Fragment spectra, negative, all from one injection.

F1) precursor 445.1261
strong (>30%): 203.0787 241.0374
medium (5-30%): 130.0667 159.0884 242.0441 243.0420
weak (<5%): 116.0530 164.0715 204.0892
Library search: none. No formula scored well. Mass differences fit C8H13NO5 to 242.0441. Low-mass fragments fit 130.0667 C9H8N-. Retention 4.2 min.

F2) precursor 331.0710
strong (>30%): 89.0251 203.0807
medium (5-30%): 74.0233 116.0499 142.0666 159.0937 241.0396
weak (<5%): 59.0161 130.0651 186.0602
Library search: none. Ranked ion formulas (unconfirmed): C12H16N2O7P- (87% of fragment height). Low-mass fragments fit 142.0666 C10H8N-, 74.0233 C2H4NO2-. Retention 4.1 min.

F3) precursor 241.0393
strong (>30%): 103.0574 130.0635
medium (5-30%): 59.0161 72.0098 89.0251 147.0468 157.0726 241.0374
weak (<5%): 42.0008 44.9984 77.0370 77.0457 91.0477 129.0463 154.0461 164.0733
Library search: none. Ranked ion formulas (unconfirmed): C7H13O7S- (44% of fragment height). Low-mass fragments fit 72.0098 C2H2NO2-. Retention 4.2 min.

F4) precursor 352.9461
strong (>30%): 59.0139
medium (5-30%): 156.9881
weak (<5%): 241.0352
Likely salt cluster ion: C6H12O10PK2-. This scan alone may not settle the call. Retention 4.2 min.

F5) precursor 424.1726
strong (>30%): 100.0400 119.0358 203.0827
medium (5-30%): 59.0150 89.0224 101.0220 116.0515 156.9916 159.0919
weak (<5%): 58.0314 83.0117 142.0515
Tentative composition C19H26N3O8-. Retention 4.2 min.
Peak formulas, by exact mass: 203.0827 = C11H11N2O2-; 159.0919 = C10H11N2-; 142.0515 = C6H8NO3-; 119.0358 = C4H7O4-; 116.0515 = C8H6N-; 100.0400 = C4H6NO2-; 59.0150 = C2H3O2-

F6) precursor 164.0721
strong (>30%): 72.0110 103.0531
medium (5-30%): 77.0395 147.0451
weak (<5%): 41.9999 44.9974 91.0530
Composition C9H10NO2-; not identified further. This scan alone may not settle the call. Much of the strong signal is not assigned to this ion. Retention 4.2 min.

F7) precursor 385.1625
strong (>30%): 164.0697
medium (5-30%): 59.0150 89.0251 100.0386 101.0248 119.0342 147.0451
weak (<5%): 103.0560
Tentative composition C17H25N2O8-. Retention 4.2 min.
Peak formulas, by exact mass: 147.0451 = C9H7O2-; 119.0342 = C4H7O4-; 103.0560 = C8H7-; 101.0248 = C4H5O3-; 89.0251 = C3H5O3-; 59.0150 = C2H3O2-

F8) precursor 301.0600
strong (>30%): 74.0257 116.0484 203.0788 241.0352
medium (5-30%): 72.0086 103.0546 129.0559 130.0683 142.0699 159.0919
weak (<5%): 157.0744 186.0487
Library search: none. Ranked ion formulas (unconfirmed): C10H13ClF3N2O3- (91% of fragment height). Low-mass fragments fit 74.0257 C2H4NO2-, 72.0086 C2H2NO2-. Often a marker: 74.0257 (glycinate); isomers are possible. Retention 4.2 min.

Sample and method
Organism or sample type: Homo sapiens
Acquired on: ABI Sciex 6600 TripleTOF
Genotype: circLARP2 knockout
Strain: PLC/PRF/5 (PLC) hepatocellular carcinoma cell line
Material: Cultured cells
Sample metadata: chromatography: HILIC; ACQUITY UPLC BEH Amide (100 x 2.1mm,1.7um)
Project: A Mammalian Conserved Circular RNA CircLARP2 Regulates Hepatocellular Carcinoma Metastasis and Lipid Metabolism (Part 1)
